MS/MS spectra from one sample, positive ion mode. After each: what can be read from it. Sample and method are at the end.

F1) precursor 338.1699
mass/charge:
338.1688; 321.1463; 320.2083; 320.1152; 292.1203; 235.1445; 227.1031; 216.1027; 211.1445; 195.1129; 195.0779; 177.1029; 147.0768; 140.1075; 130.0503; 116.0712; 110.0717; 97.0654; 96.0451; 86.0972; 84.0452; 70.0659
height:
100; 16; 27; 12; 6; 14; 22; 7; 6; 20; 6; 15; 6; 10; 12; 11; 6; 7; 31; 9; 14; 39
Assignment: Fragments with one fitting formula: 147.0768 C5H11N2O3+, 140.1075 C8H14NO+, 130.0503 C5H8NO3+, 116.0712 C5H10NO2+, 110.0717 C5H8N3+, 97.0654 C6H9O+, 96.0451 C5H6NO+, 86.0972 C5H12N+, 84.0452 C4H6NO+, 70.0659 C4H8N+. RT = 6.5 min

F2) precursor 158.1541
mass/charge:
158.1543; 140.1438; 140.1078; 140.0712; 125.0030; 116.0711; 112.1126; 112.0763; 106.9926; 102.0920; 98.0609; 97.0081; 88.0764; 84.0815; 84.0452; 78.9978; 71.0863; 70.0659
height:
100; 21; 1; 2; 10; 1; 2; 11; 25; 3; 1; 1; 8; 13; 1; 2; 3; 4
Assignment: Ion C9H20NO+, likely [M+H]+ of C9H19NO; structure open. RT = 6.5 min.
Fragment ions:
158.1543: C9H20NO+ (precursor)
140.1438: C9H18N+ loss of H2O
112.1126: C7H14N+ loss of C2H6O
102.0920: C5H12NO+ loss of C4H8
88.0764: C4H10NO+ loss of C5H10
84.0815: C5H10N+ loss of C4H10O
71.0863: C5H11+ loss of C4H9NO
70.0659: C4H8N+ loss of C5H12O

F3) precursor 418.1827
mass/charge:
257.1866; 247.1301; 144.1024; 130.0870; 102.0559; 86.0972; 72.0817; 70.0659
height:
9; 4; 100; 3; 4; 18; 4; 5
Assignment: Fragments with one fitting formula: 144.1024 C7H14NO2+, 86.0972 C5H12N+, 70.0659 C4H8N+. Formula candidates: C18H32N3O4S2+ (score 0.17, explains 89%). RT = 6.5 min

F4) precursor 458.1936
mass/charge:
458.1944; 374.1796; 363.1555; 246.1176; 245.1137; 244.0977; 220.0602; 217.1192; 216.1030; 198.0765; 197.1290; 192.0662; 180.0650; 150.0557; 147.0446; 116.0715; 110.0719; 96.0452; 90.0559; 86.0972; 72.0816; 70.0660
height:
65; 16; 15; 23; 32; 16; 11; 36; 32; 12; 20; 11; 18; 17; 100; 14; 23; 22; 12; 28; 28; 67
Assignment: Tentative composition C23H28N3O7+. RT = 6.5 min.
Fragment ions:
458.1944: C23H28N3O7+ (precursor)
363.1555: C18H23N2O6+ loss of C5H5NO
245.1137: C10H17N2O5+
244.0977: C14H14NO3+
217.1192: C9H17N2O4+
216.1030: C13H14NO2+
198.0765: C9H12NO4+
197.1290: C10H17N2O2+
192.0662: C10H10NO3+
150.0557: C8H8NO2+
147.0446: C9H7O2+
116.0715: C5H10NO2+
110.0719: C5H8N3+
96.0452: C5H6NO+
90.0559: C3H8NO2+
86.0972: C5H12N+
72.0816: C4H10N+
70.0660: C4H8N+

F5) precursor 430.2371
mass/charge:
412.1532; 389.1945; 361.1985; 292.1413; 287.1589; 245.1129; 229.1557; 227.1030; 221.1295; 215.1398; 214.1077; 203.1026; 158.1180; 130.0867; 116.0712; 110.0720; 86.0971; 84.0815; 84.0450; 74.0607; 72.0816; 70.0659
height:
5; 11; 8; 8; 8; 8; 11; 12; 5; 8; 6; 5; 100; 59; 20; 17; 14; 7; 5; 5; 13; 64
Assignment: Fragments with one fitting formula: 158.1180 C8H16NO2+, 130.0867 C6H12NO2+, 116.0712 C5H10NO2+, 110.0720 C5H8N3+, 86.0971 C5H12N+, 84.0815 C5H10N+, 74.0607 C3H8NO+, 72.0816 C4H10N+, 70.0659 C4H8N+. Formula candidates: C20H36N3O5S+ (score 0.27, explains 82%). RT = 6.6 min

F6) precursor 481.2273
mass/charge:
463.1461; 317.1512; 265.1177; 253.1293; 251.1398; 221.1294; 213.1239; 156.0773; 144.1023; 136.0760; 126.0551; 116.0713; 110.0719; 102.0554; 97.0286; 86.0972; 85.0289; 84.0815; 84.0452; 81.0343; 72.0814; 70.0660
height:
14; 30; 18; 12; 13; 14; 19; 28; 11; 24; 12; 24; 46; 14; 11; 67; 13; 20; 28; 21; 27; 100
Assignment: Fragments with one fitting formula: 156.0773 C6H10N3O2+, 144.1023 C7H14NO2+, 136.0760 C8H10NO+, 116.0713 C5H10NO2+, 110.0719 C5H8N3+, 102.0554 C4H8NO2+, 97.0286 C5H5O2+, 86.0972 C5H12N+, 85.0289 C4H5O2+, 84.0815 C5H10N+, 84.0452 C4H6NO+, 81.0343 C5H5O+, 72.0814 C4H10N+, 70.0660 C4H8N+. RT = 6.6 min

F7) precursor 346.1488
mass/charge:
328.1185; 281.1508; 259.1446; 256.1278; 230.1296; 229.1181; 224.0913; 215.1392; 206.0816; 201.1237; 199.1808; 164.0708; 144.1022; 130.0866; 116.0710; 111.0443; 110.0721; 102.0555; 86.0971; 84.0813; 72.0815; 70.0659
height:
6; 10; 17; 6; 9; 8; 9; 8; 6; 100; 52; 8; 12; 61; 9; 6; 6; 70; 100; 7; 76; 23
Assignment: Tentative composition C15H24NO8+. RT = 6.6 min.
Fragment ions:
164.0708: C9H10NO2+
144.1022: C7H14NO2+
130.0866: C6H12NO2+
116.0710: C5H10NO2+
111.0443: C6H7O2+
102.0555: C4H8NO2+
86.0971: C5H12N+
84.0813: C5H10N+
72.0815: C4H10N+
70.0659: C4H8N+

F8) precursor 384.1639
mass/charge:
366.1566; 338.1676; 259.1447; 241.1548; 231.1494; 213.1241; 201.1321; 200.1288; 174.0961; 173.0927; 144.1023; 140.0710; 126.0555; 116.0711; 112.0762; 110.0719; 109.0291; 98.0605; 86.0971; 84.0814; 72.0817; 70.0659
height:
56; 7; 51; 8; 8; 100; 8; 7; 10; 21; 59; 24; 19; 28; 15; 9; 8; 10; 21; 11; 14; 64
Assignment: Fragments with one fitting formula: 173.0927 C7H13N2O3+, 144.1023 C7H14NO2+, 140.0710 C7H10NO2+, 126.0555 C6H8NO2+, 116.0711 C5H10NO2+, 112.0762 C6H10NO+, 110.0719 C5H8N3+, 109.0291 C6H5O2+, 98.0605 C5H8NO+, 86.0971 C5H12N+, 84.0814 C5H10N+, 72.0817 C4H10N+, 70.0659 C4H8N+. Formula candidates: C17H23N5NaO4+ (score 0.13, explains 94%). RT = 6.7 min

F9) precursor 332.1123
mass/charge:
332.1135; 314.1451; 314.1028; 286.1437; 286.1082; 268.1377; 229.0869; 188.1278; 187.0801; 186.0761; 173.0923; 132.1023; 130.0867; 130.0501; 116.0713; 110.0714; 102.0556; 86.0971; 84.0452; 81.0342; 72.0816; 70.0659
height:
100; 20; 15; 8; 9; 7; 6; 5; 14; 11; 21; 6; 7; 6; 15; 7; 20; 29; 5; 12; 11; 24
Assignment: Tentative composition C17H18NO6+. Another ion of the same compound would help confirm this. RT = 6.7 min.
Fragment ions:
332.1135: C17H18NO6+ (precursor)
314.1028: C17H16NO5+ loss of H2O
286.1082: C16H16NO4+ loss of CH2O2
229.0869: C14H13O3+
186.0761: C8H12NO4+
130.0867: C6H12NO2+
130.0501: C5H8NO3+
116.0713: C5H10NO2+
102.0556: C4H8NO2+
86.0971: C5H12N+
84.0452: C4H6NO+
81.0342: C5H5O+
72.0816: C4H10N+
70.0659: C4H8N+

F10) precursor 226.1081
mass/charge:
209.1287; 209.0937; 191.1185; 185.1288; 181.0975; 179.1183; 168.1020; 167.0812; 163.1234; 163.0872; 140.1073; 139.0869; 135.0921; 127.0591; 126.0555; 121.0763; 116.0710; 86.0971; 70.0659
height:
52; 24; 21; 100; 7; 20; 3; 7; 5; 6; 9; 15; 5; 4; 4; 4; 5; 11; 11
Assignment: Fragments with one fitting formula: 140.1073 C8H14NO+, 116.0710 C5H10NO2+, 86.0971 C5H12N+, 70.0659 C4H8N+. RT = 6.7 min

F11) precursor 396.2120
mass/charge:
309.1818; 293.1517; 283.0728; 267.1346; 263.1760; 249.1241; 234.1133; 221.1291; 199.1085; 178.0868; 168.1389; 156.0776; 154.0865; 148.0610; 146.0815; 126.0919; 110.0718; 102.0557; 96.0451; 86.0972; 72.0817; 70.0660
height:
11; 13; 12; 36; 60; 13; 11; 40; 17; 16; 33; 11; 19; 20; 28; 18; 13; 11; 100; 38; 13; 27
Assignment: Fragments with one fitting formula: 168.1389 C10H18NO+, 156.0776 C6H10N3O2+, 146.0815 C6H12NO3+, 126.0919 C7H12NO+, 110.0718 C5H8N3+, 102.0557 C4H8NO2+, 96.0451 C5H6NO+, 86.0972 C5H12N+, 72.0817 C4H10N+, 70.0660 C4H8N+. Formula candidates: C19H30N3O6+ (score 0.15, explains 97%). RT = 6.7 min

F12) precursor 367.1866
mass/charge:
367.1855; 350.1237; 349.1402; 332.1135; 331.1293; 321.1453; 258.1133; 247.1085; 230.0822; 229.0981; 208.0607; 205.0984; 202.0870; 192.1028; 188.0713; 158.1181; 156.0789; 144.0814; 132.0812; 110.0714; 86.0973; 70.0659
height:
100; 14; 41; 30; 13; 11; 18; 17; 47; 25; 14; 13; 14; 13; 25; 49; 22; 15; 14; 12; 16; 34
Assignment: Mass differences fit C2H6O to 321.1453. Fragments with one fitting formula: 158.1181 C8H16NO2+, 144.0814 C10H10N+, 132.0812 C9H10N+, 110.0714 C5H8N3+, 86.0973 C5H12N+, 70.0659 C4H8N+. RT = 6.7 min

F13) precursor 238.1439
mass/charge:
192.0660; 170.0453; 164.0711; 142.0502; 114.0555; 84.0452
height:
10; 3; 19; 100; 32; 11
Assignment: Tentative composition C13H20NO3+. RT = 6.7 min.
Fragment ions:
164.0711: C9H10NO2+ loss of C4H10O
142.0502: C6H8NO3+ loss of C7H12
114.0555: C5H8NO2+
84.0452: C4H6NO+

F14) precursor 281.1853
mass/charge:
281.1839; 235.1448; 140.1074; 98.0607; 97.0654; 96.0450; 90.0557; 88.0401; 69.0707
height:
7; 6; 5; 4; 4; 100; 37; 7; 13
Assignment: Fragments with one fitting formula: 140.1074 C8H14NO+, 96.0450 C5H6NO+, 90.0557 C3H8NO2+, 88.0401 C3H6NO2+, 69.0707 C5H9+. Formula candidates: C15H25N2O3+ (score 0.47, explains 94%). RT = 6.7 min

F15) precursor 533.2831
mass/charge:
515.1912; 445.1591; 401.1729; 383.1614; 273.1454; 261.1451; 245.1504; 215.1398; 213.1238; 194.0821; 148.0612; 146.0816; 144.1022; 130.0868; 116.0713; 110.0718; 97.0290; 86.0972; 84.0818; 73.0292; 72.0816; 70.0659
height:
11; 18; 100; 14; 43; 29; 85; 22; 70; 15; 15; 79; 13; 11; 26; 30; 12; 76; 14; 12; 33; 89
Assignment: Fragments with one fitting formula: 148.0612 C5H10NO4+, 146.0816 C6H12NO3+, 130.0868 C6H12NO2+, 116.0713 C5H10NO2+, 110.0718 C5H8N3+, 97.0290 C5H5O2+, 86.0972 C5H12N+, 73.0292 C3H5O2+, 72.0816 C4H10N+, 70.0659 C4H8N+. Formula candidates: C26H42N2NaO8+ (score 0.17, explains 85%). RT = 6.7 min

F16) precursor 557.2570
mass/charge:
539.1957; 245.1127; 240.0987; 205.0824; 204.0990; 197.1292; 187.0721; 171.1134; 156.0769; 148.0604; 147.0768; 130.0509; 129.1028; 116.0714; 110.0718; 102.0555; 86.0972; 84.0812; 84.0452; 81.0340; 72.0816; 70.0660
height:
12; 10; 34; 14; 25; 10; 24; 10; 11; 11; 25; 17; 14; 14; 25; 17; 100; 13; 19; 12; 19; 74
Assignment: Tentative composition C26H38N4NaO8+. Another ion of the same compound would help confirm this. RT = 6.7 min.
Fragment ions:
245.1127: C8H18N2NaO5+
240.0987: C10H14N3O4+
205.0824: C7H13N2O5+
204.0990: C7H14N3O4+
197.1292: C10H17N2O2+
187.0721: C7H11N2O4+
171.1134: C8H15N2O2+
156.0769: C6H10N3O2+
148.0604: C5H10NO4+
147.0768: C5H11N2O3+
130.0509: C5H8NO3+
129.1028: C6H13N2O+
116.0714: C5H10NO2+
110.0718: C5H8N3+
102.0555: C4H8NO2+
86.0972: C5H12N+
84.0812: C5H10N+
84.0452: C4H6NO+
81.0340: C5H5O+
72.0816: C4H10N+
70.0660: C4H8N+

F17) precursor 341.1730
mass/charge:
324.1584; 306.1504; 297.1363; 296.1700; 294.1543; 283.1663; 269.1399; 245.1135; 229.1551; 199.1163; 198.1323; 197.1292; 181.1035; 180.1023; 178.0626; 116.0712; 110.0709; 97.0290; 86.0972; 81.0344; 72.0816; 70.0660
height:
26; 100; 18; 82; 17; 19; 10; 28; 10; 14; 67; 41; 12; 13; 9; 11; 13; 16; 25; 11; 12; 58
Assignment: Fragments with one fitting formula: 116.0712 C5H10NO2+, 97.0290 C5H5O2+, 86.0972 C5H12N+, 81.0344 C5H5O+, 72.0816 C4H10N+, 70.0660 C4H8N+. RT = 6.8 min

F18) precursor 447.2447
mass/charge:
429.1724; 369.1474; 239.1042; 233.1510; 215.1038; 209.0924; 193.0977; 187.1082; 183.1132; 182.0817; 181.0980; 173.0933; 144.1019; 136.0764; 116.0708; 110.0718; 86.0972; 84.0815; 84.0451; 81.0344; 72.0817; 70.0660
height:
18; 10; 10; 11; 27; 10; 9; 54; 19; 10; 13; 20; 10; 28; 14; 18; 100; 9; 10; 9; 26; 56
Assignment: Fragments with one fitting formula: 173.0933 C7H13N2O3+, 136.0764 C8H10NO+, 116.0708 C5H10NO2+, 110.0718 C5H8N3+, 86.0972 C5H12N+, 84.0815 C5H10N+, 84.0451 C4H6NO+, 81.0344 C5H5O+, 72.0817 C4H10N+, 70.0660 C4H8N+. Formula candidates: C19H35N4O8+ (score 0.18, explains 92%). RT = 6.8 min

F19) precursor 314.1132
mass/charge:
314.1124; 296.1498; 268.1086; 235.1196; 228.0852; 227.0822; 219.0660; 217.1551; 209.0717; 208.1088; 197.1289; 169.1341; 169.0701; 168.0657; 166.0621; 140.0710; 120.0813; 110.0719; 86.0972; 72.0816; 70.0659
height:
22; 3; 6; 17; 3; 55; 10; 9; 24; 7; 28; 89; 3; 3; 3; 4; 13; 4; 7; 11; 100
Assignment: Tentative composition C16H16N3O4+. RT = 6.8 min.
Fragment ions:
314.1124: C16H16N3O4+ (precursor)
268.1086: C15H14N3O2+ loss of CH2O2
227.0822: C13H11N2O2+ loss of C3H5NO2
219.0660: C12H11O4+ loss of C4H5N3
209.0717: C13H9N2O+
140.0710: C7H10NO2+
120.0813: C8H10N+
72.0816: C4H10N+
70.0659: C4H8N+

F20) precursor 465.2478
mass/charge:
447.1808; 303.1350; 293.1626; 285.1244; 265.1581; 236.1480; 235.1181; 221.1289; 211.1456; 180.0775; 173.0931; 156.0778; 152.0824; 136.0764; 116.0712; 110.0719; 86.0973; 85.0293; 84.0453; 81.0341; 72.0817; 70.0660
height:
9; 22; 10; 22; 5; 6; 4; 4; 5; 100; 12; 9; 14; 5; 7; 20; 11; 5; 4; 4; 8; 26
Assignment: Fragments with one fitting formula: 173.0931 C7H13N2O3+, 156.0778 C6H10N3O2+, 152.0824 C7H10N3O+, 136.0764 C8H10NO+, 116.0712 C5H10NO2+, 110.0719 C5H8N3+, 86.0973 C5H12N+, 72.0817 C4H10N+, 70.0660 C4H8N+. RT = 6.8 min

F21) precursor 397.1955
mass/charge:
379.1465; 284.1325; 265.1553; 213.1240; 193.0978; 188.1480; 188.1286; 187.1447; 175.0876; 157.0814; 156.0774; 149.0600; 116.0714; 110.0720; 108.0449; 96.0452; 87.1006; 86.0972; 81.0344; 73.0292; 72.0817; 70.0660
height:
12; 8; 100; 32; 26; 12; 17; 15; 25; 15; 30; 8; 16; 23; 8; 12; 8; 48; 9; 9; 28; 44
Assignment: Mass differences fit C5H8O4 to 265.1553. Fragments with one fitting formula: 156.0774 C6H10N3O2+, 116.0714 C5H10NO2+, 110.0720 C5H8N3+, 108.0449 C6H6NO+, 96.0452 C5H6NO+, 86.0972 C5H12N+, 81.0344 C5H5O+, 73.0292 C3H5O2+, 72.0817 C4H10N+, 70.0660 C4H8N+. RT = 6.8 min

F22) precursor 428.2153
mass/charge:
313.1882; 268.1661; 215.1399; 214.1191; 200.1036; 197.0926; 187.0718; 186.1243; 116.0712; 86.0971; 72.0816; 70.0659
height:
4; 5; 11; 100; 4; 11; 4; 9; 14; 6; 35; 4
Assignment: Tentative composition C21H31N3NaO5+. Another ion of the same compound would help confirm this. RT = 6.8 min.
Fragment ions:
268.1661: C13H22N3O3+
215.1399: C10H19N2O3+
214.1191: C9H16N3O3+
197.0926: C9H13N2O3+
186.1243: C8H16N3O2+
116.0712: C5H10NO2+
86.0971: C5H12N+
72.0816: C4H10N+

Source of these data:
Source given for the study: cereal vinegar sediment (food)
Acquired on: Q Exactive HF-X
Material: cereal vinegar sediment
Method: positive mode, HSS T3, Q Exactive HF-X
Extract: 80% methanol
Data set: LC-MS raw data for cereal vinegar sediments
